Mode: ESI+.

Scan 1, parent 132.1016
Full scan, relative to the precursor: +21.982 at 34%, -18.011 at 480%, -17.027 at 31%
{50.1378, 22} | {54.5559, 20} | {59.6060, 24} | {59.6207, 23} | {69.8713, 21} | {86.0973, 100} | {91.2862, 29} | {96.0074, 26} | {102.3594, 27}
Best ion formula, uncertain: C6H14NO2+. This ion alone may not settle the call. Much of the strong signal is not assigned to this ion. RT = 27.7 min Energy setting: 35.

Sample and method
Species: Mus musculus
Instrument: Thermo Q Exactive Orbitrap
Run details: health: diabetic pregnancy (hyperglycemic); treatment: 13C-glucose infusion of dam for 3 hours; time: embryonic day 18; genotype: Akita diabetic dam; material: maternal serum; chromatography: HILIC; SeQuant ZIC-HILIC (150 x 2.1mm,5um)
Data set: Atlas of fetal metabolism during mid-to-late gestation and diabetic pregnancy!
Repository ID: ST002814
